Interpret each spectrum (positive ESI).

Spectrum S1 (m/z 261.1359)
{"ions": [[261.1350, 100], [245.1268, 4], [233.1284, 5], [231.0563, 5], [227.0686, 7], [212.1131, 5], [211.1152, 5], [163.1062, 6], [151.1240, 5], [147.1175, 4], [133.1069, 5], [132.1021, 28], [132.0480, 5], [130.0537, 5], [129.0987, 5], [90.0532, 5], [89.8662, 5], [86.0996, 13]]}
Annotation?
Fragments with one fitting formula: 132.1021 C6H14NO2+. Formula: undetermined. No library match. Eluted at 111 s.

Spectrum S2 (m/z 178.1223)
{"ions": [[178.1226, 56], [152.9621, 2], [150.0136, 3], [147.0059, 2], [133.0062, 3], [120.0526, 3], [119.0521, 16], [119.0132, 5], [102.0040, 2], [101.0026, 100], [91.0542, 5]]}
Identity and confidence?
Ion formula C11H16NO+; adduct and structure open. A better scan would help confirm this. Much of the strong signal is not assigned to this ion. Eluted at 102 s.

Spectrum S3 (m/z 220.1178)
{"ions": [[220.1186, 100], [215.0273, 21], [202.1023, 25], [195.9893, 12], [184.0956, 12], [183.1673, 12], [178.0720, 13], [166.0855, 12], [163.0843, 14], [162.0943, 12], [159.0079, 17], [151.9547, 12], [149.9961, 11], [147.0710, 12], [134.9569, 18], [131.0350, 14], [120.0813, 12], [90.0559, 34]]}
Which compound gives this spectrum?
Best ion formula, uncertain: C9H18NO5+. Eluted at 104 s.

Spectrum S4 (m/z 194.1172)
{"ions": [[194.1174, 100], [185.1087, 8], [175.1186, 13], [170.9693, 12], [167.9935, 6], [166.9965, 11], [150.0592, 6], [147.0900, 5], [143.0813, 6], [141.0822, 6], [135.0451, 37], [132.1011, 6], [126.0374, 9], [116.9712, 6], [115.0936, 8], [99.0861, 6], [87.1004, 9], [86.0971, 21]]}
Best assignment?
Likely formula C11H15NO2 ([M+H]+, ion C11H16NO2+). Eluted at 103 s.

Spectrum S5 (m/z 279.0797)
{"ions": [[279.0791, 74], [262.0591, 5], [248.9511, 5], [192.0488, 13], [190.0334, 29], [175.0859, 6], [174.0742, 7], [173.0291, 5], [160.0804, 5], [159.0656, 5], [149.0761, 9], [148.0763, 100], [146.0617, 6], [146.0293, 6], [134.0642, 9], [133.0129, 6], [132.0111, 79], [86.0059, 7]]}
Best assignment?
Best ion formula, uncertain: C13H15N2O3S+. The call may need more than this one scan. Eluted at 112 s.

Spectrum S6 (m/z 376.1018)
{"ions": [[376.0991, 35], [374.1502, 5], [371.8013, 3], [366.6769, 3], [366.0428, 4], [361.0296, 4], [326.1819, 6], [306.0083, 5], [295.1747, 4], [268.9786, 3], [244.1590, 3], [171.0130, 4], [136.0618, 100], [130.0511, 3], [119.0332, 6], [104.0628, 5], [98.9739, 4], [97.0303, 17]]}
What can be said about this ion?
Best ion formula, uncertain: C12H19N5O7P+. (p = 0.58). Eluted at 100 s.
Annotated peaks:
  m/z 119.0332 C4H7O4+
  m/z 171.0130 C4H3N4O4+
  m/z 376.0991 precursor
Candidates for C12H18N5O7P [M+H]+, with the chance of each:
  CCOP(=O)(O)OCC1OC(n2cnc3c(N)ncnc32)C(O)C1O (31%)
  COP(=O)(COC1(n2cnc3c(N)ncnc32)OCC(O)C1O)OC (5%)
  COP(=O)(OC)OCC1OC(n2cnc3c(N)ncnc32)C(O)C1O (4%)
  other (60%)

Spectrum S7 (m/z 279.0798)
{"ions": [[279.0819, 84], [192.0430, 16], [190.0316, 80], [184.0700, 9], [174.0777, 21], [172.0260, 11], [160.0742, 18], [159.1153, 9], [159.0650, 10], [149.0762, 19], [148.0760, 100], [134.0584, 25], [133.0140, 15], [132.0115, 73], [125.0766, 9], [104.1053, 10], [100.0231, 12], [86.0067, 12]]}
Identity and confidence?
Candidate ion formulas, none certain: C13H15N2O3S+, score 0.59. The first would be C13H14N2O3S as [M+H]+. If C13H15N2O3S+: fragment formulas: 190.0316 C10H8NOS+, 160.0742 C10H10NO+, 159.1153 C12H15+, 148.0760 C9H10NO+, 134.0584 C8H8NO+, 132.0115 C4H6NO2S+. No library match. Eluted at 109 s.

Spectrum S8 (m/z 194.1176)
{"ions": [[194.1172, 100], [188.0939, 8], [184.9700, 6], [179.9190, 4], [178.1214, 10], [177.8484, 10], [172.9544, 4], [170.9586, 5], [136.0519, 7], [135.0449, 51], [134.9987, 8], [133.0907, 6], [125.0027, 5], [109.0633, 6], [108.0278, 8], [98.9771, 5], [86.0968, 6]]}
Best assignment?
Likely formula C11H15NO2 ([M+H]+, ion C11H16NO2+). Eluted at 98 s.

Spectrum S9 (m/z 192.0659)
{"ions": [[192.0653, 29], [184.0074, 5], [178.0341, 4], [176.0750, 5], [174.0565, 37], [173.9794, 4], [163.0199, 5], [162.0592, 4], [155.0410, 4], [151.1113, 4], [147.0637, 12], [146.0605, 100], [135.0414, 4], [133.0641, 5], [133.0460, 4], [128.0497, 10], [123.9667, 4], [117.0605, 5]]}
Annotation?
Likely formula C10H9NO3 ([M+H]+, ion C10H10NO3+). A better scan would help confirm this. (p = 0.71). Eluted at 124 s.
Annotated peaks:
  m/z 128.0497 C9H6N+
  m/z 133.0641 C9H9O+
  m/z 146.0605 C9H8NO+
  m/z 192.0653 precursor
Candidates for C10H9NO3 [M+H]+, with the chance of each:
  5-hydroxyindole-3-acetic acid, O=C(O)Cc1c[nH]c2ccc(O)cc12 (12%)
  other (88%)

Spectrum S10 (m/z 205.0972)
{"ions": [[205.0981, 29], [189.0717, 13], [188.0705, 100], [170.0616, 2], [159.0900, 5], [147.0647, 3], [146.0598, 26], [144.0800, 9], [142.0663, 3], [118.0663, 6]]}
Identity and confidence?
[M+H]+ of C11H12N2O2, probably Tryptophan, NC(Cc1c[nH]c2ccccc12)C(=O)O. Likely class: Indoles and derivatives. (p = 0.84). Eluted at 105 s.
Annotated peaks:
  m/z 144.0800 C10H10N+
  m/z 146.0598 C9H8NO+
  m/z 159.0900 C10H11N2+ tryptophan immonium
  m/z 188.0705 C11H10NO2+
  m/z 205.0981 precursor
Candidates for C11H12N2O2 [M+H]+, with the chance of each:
  Tryptophan, NC(Cc1c[nH]c2ccccc12)C(=O)O (84%)
  other (16%)

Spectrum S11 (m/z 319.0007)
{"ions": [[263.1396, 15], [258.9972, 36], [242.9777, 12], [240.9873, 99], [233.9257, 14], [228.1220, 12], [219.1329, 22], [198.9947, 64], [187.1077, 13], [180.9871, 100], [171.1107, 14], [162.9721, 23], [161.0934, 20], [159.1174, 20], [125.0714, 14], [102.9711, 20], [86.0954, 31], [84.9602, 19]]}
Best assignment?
Fragments with one fitting formula: 86.0954 C5H12N+. Commonly read as 86.0954 (leucine or isoleucine immonium), though other structures fit. Formula: undetermined. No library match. Eluted at 119 s.

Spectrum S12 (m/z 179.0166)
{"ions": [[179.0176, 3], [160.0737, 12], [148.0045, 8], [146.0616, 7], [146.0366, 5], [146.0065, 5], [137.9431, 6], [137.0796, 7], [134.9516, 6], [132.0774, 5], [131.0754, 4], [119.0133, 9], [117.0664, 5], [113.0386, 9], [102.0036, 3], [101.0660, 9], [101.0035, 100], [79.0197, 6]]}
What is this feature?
Best ion formula, uncertain: C4H12NaO2S2+. The call may need more than this one scan. (p = 0.58). Eluted at 115 s.
Annotated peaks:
  m/z 101.0035 C2H6NaOS+
  m/z 113.0386 C4H10NaS+
  m/z 179.0176 precursor

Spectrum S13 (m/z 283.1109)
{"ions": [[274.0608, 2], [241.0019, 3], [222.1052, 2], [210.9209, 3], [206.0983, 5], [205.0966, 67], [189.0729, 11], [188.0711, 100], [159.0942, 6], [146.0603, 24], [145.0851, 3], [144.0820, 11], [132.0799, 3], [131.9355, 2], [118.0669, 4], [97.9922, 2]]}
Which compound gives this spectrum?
Candidate ion formulas, none certain: C13H19N2O3S+, score 0.51. The first would be C13H18N2O3S as [M+H]+. If C13H19N2O3S+: assigned ions: 205.0966 C11H13N2O2+, 188.0711 C11H10NO2+, 159.0942 C7H15N2S+, 146.0603 C9H8NO+. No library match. Eluted at 108 s.

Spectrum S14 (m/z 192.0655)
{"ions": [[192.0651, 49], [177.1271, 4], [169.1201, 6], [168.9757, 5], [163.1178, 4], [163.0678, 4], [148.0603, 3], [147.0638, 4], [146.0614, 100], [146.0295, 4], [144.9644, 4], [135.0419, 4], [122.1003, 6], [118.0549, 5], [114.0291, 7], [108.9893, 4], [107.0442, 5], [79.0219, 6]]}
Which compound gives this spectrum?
Best ion formula, uncertain: C10H10NO3+. Eluted at 116 s.

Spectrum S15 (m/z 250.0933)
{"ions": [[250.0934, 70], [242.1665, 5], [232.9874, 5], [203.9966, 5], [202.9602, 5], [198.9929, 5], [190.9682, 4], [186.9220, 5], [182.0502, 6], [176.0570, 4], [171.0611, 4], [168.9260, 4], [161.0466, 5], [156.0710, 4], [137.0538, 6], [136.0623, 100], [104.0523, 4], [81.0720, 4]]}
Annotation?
Ion formula C10H12N5O3+; adduct and structure open. A better scan would help confirm this. (p = 0.95). Eluted at 99 s.
Annotated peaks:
  m/z 136.0623 C7H8N2O+•
  m/z 250.0934 precursor
Candidates, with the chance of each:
  Adenosine, Nc1ncnc2c1ncn2C1OC(CO)C(O)C1O as [M+H-H2O]+ (30%)
  Nc1ncnc2c1ncn2C1OC(CO)=CC1O as [M+H]+ (6%)
  5-(6-aminopurin-9-yl)-3-hydroxyoxolane-2-carbaldehyde, Nc1ncnc2c1ncn2C1CC(O)C(C=O)O1 as [M+H]+ (4%)
  other (60%)

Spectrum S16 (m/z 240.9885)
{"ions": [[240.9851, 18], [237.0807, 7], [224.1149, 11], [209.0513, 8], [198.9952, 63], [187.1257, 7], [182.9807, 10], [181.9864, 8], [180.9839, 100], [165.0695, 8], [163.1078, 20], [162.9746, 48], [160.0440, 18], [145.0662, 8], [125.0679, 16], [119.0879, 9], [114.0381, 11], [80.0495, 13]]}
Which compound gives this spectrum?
Formula: undetermined. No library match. Eluted at 127 s.

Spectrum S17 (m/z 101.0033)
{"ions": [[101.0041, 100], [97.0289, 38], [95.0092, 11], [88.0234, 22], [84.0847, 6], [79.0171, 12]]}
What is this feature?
Formula: undetermined. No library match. Eluted at 104 s.

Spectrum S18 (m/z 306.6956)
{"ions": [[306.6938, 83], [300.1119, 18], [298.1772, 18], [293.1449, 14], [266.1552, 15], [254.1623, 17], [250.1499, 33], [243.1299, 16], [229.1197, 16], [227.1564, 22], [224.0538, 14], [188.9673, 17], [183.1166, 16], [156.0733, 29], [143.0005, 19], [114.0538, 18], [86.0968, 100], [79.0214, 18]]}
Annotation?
Fragments with one fitting formula: 86.0968 C5H12N+. Commonly read as 86.0968 (leucine or isoleucine immonium), though other structures fit. Formula: undetermined. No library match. Eluted at 111 s.

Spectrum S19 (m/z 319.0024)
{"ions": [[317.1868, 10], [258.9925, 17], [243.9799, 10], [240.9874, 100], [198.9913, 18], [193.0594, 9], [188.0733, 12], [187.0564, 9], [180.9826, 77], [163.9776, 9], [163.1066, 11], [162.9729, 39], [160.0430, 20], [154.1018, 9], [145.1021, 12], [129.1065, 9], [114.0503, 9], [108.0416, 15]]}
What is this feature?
Formula: undetermined. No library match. Eluted at 128 s.

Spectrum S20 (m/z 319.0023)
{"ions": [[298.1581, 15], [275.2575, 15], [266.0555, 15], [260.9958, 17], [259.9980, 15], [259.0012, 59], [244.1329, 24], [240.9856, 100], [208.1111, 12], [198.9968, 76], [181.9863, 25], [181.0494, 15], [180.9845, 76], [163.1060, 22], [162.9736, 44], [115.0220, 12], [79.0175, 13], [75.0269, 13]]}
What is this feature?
Fragments with one fitting formula: 79.0175 C5H3O+. Formula: undetermined. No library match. Eluted at 126 s.

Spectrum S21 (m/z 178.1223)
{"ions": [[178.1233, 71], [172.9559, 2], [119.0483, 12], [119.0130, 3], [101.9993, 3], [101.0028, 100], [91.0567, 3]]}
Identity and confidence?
Ion formula C11H16NO+; adduct and structure open. A better scan would help confirm this. Much of the strong signal is not assigned to this ion. Eluted at 101 s.

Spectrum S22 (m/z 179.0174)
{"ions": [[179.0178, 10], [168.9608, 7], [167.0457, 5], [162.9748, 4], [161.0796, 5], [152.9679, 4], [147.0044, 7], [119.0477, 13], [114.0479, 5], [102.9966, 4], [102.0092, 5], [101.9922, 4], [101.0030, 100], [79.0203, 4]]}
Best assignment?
Best ion formula, uncertain: C4H12NaO2S2+. The call may need more than this one scan. (p = 0.76). Eluted at 122 s.
Annotated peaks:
  m/z 101.0030 C2H6NaOS+
  m/z 179.0178 precursor

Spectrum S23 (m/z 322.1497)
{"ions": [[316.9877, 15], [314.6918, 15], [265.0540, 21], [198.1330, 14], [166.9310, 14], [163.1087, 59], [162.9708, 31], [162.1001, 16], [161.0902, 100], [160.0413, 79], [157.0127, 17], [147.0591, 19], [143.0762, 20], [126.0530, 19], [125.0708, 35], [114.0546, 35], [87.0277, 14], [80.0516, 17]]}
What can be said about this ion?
Fragments with one fitting formula: 125.0708 C6H9N2O+, 114.0546 C5H8NO2+. Formula: undetermined. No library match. Eluted at 117 s.

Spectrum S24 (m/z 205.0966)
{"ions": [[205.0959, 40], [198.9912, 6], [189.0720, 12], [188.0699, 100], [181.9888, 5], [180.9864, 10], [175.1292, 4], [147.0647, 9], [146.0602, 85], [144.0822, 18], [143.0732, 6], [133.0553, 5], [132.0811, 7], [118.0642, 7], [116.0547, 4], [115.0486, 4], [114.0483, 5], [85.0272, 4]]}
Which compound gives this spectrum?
[M+H]+ of C11H12N2O2, probably Tryptophan, NC(Cc1c[nH]c2ccccc12)C(=O)O. A better scan would help confirm this. (p = 0.75). Eluted at 105 s.
Annotated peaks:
  m/z 118.0642 C8H8N+ (piece *c1c[nH]c2ccccc12)
  m/z 132.0811 C9H10N+ (piece *Cc1c[nH]c2ccccc12)
  m/z 146.0602 C9H8NO+
  m/z 188.0699 C11H10NO2+
  m/z 205.0959 precursor
Candidates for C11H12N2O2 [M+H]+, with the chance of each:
  Tryptophan, NC(Cc1c[nH]c2ccccc12)C(=O)O (75%)
  2-(1H-indol-3-ylmethylamino)acetic acid, O=C(O)CNCc1c[nH]c2ccccc12 (3%)
  other (22%)

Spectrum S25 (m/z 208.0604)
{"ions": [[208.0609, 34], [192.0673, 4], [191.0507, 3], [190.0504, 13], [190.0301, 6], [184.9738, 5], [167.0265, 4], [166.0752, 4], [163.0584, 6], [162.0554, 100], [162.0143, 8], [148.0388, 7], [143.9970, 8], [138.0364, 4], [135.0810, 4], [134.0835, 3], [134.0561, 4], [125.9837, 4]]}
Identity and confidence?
Best ion formula, uncertain: C10H10NO4+. The call may need more than this one scan. (p = 0.83). Eluted at 117 s.
Annotated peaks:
  m/z 148.0388 C8H6NO2+
  m/z 162.0554 C9H8NO2+
  m/z 190.0504 C10H8NO3+
  m/z 208.0609 precursor
Candidates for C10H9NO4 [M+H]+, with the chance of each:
  2-(6-hydroxy-2-oxo-1,3-dihydroindol-3-yl)acetic acid, O=C(O)CC1C(=O)Nc2cc(O)ccc21 (12%)
  2-(5-hydroxy-2-oxo-1,3-dihydroindol-3-yl)acetic acid, O=C(O)CC1C(=O)Nc2ccc(O)cc21 (in silico) (5%)
  other (83%)

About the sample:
Organism: Mus musculus
Acquired on: Bruker impact HD (Q-TOF)
Time: embryonic day 15.5
Data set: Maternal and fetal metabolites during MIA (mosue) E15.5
Tags: pregnancy, microbiome, fetomaternal, E15.5
